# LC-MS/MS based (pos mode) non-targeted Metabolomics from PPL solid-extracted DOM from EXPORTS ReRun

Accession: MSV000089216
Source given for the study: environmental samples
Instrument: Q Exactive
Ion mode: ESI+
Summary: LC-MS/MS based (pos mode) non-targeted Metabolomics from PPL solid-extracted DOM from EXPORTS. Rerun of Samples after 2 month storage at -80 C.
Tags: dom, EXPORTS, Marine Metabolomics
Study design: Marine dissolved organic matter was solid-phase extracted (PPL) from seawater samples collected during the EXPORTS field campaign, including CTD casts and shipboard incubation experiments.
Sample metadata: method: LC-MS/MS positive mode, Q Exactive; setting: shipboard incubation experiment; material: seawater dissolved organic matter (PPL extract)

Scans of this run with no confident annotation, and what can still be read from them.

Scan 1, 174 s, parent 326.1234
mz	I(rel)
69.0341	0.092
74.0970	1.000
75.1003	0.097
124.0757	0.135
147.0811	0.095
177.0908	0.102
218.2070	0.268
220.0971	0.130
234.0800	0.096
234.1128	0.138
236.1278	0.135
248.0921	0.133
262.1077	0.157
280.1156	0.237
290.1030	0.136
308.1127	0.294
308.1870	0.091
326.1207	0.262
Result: Ion C15H20NO7+, likely [M+H]+ of C15H19NO7; structure open.
Peak assignments: 69.0341 C4H5O+; 74.0970 C4H12N+; 124.0757 C7H10NO+; 147.0811 C10H11O+; 177.0908 C11H13O2+; 220.0971 C12H14NO3+; 234.1128 C13H16NO3+; 236.1278 C13H18NO3+; 248.0921 C13H14NO4+; 262.1077 C14H16NO4+; 290.1030 C15H16NO5+; 326.1207 precursor

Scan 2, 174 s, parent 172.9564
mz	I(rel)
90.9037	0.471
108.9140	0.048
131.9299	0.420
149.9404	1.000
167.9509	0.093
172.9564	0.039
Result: Likely inorganic or metal-containing ion.

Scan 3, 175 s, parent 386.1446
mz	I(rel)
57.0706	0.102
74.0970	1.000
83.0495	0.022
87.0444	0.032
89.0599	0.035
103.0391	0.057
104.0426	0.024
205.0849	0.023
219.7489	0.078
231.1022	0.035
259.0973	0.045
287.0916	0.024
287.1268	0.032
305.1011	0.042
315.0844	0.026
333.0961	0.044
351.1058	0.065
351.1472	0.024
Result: Ion formula probably C17H24NO9+. A better scan would help confirm this.
Peak assignments: 57.0706 C4H9+; 103.0391 C4H7O3+; 259.0973 C15H15O4+

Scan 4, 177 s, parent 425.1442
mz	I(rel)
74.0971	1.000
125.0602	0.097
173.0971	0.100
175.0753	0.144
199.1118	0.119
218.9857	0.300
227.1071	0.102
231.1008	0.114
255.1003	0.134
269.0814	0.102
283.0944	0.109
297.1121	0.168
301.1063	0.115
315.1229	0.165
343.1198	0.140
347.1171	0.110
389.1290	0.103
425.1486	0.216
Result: Ion formula probably C20H25O10+. A better scan would help confirm this.

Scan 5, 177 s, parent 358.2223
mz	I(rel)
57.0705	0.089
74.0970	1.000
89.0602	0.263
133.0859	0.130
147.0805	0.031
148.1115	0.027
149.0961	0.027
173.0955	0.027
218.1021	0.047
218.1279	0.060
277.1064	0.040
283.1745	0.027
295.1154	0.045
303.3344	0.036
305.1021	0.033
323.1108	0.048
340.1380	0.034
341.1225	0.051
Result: Ion formula probably C18H32NO6+.
Peak assignments: 57.0705 C4H9+; 74.0970 C4H12N+; 89.0602 C4H9O2+; 133.0859 C6H13O3+; 218.1021 C9H16NO5+

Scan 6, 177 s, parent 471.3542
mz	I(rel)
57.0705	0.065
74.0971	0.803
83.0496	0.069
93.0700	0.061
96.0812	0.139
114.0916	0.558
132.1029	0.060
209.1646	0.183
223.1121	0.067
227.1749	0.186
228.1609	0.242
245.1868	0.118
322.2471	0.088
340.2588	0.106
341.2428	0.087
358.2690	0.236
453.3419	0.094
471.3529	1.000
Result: [M+H]+ of C24H46N4O5; best candidate, uncertain: NCCCCCC(=O)NCCCCCC(=O)NCCCCCC(=O)NCCCCCC(=O)O.
Structure candidates for C24H46N4O5 [M+H]+, most likely first: NCCCCCC(=O)NCCCCCC(=O)NCCCCCC(=O)NCCCCCC(=O)O, p=0.52; something else, p=0.48
Peak assignments: 57.0705 C4H9+; 74.0971 C4H12N+; 83.0496 C5H7O+; 93.0700 C7H9+; 96.0812 C6H10N+; 114.0916 C6H12NO+; 132.1029 C6H14NO2+; 209.1646 C12H21N2O+; 223.1121 C16H15O+; 228.1609 C12H22NO3+; 245.1868 C12H25N2O3+; 471.3529 precursor

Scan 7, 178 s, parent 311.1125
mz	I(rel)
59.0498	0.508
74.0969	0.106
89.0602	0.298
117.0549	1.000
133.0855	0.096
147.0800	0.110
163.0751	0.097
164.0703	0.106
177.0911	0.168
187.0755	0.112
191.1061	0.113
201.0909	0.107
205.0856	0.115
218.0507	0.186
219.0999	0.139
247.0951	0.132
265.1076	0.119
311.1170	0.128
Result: Ion C15H19O7+, likely [M+H]+ of C15H18O7; structure open.
Peak assignments: 59.0498 C3H7O+; 89.0602 C4H9O2+; 117.0549 C5H9O3+; 133.0855 C6H13O3+; 147.0800 C10H11O+; 163.0751 C10H11O2+; 177.0911 C11H13O2+; 187.0755 C12H11O2+; 201.0909 C13H13O2+; 205.0856 C12H13O3+; 265.1076 C14H17O5+; 311.1170 precursor

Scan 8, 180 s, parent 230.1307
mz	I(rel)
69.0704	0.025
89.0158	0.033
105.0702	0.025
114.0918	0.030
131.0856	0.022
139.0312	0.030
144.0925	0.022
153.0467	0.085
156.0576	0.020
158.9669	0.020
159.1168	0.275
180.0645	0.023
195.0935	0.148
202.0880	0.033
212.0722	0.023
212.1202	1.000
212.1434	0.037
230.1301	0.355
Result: Tentative formulas, best first: C12H21ClNO+ (score 0.27, explains 56%). Precursor loses H2O to 212.1202, H2O + NH3 to 195.0935. Fragments with one fitting formula: 159.1168 C12H15+.

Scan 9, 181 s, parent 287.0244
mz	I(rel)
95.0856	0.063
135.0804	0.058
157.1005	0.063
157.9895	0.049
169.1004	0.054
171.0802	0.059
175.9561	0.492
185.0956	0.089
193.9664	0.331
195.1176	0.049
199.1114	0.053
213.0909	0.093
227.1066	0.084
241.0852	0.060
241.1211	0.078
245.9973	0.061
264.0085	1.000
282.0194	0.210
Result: Not annotated.

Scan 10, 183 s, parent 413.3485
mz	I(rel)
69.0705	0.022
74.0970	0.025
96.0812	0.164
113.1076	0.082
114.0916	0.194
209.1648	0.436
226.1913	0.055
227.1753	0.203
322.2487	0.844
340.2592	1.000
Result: Fragments with one fitting formula: 114.0916 C6H12NO+, 113.1076 C6H13N2+, 96.0812 C6H10N+.

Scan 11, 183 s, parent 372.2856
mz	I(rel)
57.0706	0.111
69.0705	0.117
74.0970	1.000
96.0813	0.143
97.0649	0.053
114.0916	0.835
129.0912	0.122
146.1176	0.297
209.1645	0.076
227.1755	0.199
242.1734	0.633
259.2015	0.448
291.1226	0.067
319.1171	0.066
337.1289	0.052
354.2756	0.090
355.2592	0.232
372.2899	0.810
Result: Precursor loses NH3 to 355.2592. Fragments with one fitting formula: 146.1176 C7H16NO2+, 129.0912 C7H13O2+, 114.0916 C6H12NO+, 97.0649 C6H9O+, 96.0813 C6H10N+, 74.0970 C4H12N+, 69.0705 C5H9+.

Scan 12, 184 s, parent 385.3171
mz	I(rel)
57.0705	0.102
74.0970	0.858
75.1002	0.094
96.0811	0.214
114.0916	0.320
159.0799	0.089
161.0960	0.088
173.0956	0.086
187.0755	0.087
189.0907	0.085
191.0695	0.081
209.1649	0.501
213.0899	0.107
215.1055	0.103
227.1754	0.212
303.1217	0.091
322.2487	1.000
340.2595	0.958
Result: Precursor loses C2H7N to 340.2595. Fragments with one fitting formula: 114.0916 C6H12NO+, 96.0811 C6H10N+, 74.0970 C4H12N+, 57.0705 C4H9+.

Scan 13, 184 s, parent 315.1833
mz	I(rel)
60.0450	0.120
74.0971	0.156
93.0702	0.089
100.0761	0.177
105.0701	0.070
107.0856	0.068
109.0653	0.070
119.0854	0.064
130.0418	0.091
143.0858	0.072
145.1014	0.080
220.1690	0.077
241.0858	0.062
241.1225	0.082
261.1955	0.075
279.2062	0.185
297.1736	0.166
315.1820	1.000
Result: Precursor loses H2O to 297.1736, HCl to 279.2062. Fragments with one fitting formula: 145.1014 C11H13+, 143.0858 C11H11+, 119.0854 C9H11+, 109.0653 C7H9O+, 107.0856 C8H11+, 105.0701 C8H9+, 100.0761 C5H10NO+, 93.0702 C7H9+, 74.0971 C4H12N+, 60.0450 C2H6NO+.

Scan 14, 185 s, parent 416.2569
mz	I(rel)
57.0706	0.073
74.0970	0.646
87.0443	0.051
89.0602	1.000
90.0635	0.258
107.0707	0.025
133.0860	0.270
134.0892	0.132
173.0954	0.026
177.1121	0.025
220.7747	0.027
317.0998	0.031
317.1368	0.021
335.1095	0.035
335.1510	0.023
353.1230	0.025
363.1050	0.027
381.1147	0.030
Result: Likely Nonaethylene glycol, OCCOCCOCCOCCOCCOCCOCCOCCOCCO (C18H38O10, [M+H]+). The selected precursor is its M+1 isotope peak.

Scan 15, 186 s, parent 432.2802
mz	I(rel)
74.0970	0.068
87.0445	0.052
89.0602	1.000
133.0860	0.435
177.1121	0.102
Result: Likely Nonaethylene glycol, OCCOCCOCCOCCOCCOCCOCCOCCOCCO (C18H38O10, [M+NH4]+). Class: Organooxygen compounds.
Structure candidates for C18H38O10 [M+NH4]+, most likely first: Nonaethylene glycol, OCCOCCOCCOCCOCCOCCOCCOCCOCCO, p=0.87; something else, p=0.13
Peak assignments: 87.0445 C4H7O2+; 89.0602 C4H9O2+; 133.0860 C6H13O3+; 177.1121 C8H17O4+

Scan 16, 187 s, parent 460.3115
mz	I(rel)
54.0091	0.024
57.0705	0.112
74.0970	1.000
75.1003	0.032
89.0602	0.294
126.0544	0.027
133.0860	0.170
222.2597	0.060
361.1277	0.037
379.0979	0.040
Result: Fragments with one fitting formula: 133.0860 C6H13O3+, 89.0602 C4H9O2+, 74.0970 C4H12N+, 57.0705 C4H9+. Commonly read as 133.0860 (polyethylene glycol unit), 89.0602 (polyethylene glycol unit), though other structures fit.

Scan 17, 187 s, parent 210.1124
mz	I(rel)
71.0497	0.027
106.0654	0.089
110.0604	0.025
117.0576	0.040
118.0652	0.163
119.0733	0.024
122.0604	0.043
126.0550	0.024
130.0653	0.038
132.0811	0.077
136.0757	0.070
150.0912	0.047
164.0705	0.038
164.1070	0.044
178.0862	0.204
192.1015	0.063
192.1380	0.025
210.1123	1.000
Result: Ion C11H16NO3+, likely [M+H]+ of C11H15NO3; structure open.
Structure candidates for C11H15NO3 [M+H]+, most likely first: methyl 5-(1-oxidopyridin-1-ium-3-yl)pentanoate, COC(=O)CCCCc1ccc[n+]([O-])c1, p=0.30; something else, p=0.70
Peak assignments: 71.0497 C4H7O+; 106.0654 C7H8N+; 110.0604 C6H8NO+; 117.0576 C8H7N+•; 118.0652 C8H8N+; 119.0733 C8H9N+•; 122.0604 C7H8NO+; 126.0550 C6H8NO2+; 130.0653 C9H8N+; 132.0811 C9H10N+; 136.0757 C8H10NO+; 150.0912 C9H12NO+; 164.0705 C9H10NO2+; 164.1070 C10H14NO+; 178.0862 C10H12NO2+; 192.1015 C11H14NO2+; 210.1123 precursor

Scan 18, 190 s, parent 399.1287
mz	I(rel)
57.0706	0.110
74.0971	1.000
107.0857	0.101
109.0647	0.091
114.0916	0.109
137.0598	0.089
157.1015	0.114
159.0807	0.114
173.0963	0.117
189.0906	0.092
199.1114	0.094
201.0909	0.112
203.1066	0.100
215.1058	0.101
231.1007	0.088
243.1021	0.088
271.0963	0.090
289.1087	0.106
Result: Ion C18H23O10+, likely [M+H]+ of C18H22O10; structure open. Much of the strong signal is not assigned to this ion.

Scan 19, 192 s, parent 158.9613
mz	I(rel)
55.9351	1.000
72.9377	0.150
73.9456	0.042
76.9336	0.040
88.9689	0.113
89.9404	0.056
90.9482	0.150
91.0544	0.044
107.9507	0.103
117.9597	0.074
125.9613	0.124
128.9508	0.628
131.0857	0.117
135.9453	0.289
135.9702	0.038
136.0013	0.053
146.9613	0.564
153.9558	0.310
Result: Likely inorganic or metal-containing ion.

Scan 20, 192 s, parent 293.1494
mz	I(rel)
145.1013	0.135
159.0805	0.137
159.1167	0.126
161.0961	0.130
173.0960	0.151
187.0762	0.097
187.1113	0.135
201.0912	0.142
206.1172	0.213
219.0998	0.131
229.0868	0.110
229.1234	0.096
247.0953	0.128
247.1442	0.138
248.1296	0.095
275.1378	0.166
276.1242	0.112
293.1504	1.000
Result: Ion formula probably C15H21N2O4+.
Peak assignments: 145.1013 C11H13+; 159.0805 C11H11O+; 159.1167 C12H15+; 161.0961 C11H13O+; 173.0960 C12H13O+; 187.0762 C12H11O2+; 187.1113 C13H15O+; 201.0912 C13H13O2+; 206.1172 C12H16NO2+; 229.0868 C14H13O3+; 247.1442 C14H19N2O2+; 248.1296 C14H18NO3+; 276.1242 C15H18NO4+; 293.1504 precursor

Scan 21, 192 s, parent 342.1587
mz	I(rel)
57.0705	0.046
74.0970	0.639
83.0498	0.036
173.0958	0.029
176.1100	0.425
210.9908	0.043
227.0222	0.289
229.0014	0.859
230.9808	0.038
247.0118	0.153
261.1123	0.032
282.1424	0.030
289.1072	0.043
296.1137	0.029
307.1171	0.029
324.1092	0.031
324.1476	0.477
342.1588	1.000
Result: Fragments with one fitting formula: 74.0970 C4H12N+, 57.0705 C4H9+.

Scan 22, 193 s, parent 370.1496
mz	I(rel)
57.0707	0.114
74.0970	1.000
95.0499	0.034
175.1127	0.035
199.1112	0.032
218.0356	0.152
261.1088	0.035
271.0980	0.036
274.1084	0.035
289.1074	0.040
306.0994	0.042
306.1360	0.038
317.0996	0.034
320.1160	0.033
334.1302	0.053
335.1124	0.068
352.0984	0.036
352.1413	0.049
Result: Ion formula probably C17H24NO8+.
Peak assignments: 57.0707 C4H9+; 74.0970 C4H12N+; 289.1074 C16H17O5+; 334.1302 C17H20NO6+; 335.1124 C17H19O7+

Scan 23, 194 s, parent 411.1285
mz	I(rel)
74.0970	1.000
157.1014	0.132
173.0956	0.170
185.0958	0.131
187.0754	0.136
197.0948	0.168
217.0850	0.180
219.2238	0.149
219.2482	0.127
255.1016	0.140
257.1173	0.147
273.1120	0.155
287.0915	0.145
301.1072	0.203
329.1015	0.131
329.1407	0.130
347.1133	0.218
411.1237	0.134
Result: Ion formula probably C19H23O10+.

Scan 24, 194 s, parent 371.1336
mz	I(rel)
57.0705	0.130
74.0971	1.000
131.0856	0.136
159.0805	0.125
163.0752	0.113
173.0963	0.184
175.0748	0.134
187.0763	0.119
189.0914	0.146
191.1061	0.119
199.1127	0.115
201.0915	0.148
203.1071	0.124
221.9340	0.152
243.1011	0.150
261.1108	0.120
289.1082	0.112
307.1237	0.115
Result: Ion C17H23O9+, likely [M+H]+ of C17H22O9; structure open.

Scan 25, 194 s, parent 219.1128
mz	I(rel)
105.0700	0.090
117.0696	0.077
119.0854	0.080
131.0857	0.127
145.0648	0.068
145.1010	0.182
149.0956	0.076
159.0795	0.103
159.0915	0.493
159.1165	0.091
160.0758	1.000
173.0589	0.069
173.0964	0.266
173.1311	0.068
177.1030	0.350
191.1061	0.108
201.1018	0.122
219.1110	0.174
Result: [M+H]+ of C12H14N2O2; a weak lead is N-Acetylserotonin, CC(=O)NCCc1c[nH]c2ccc(O)cc12 or something close to it. Class: Indoles and derivatives.
Structure candidates for C12H14N2O2 [M+H]+, most likely first: N-Acetylserotonin, CC(=O)NCCc1c[nH]c2ccc(O)cc12, p=0.09; N-[2-(2-oxo-1,3-dihydroindol-3-yl)ethyl]acetamide, CC(=O)NCCC1C(=O)Nc2ccccc21, p=0.09; 1-acetyl-1,2,3,3a,8,8ahexahydropyrrolo[2,3-b]indol-3a-ol, CC(=O)N1CCC2(O)c3ccccc3NC12, p=0.04; something else, p=0.78
Peak assignments: 105.0700 C8H9+; 117.0696 C9H9+; 119.0854 C9H11+; 131.0857 C10H11+; 145.0648 C10H9O+; 145.1010 C11H13+; 149.0956 C10H13O+; 159.0915 C10H11N2+; 160.0758 C10H10NO+; 177.1030 C10H13N2O+; 219.1110 precursor
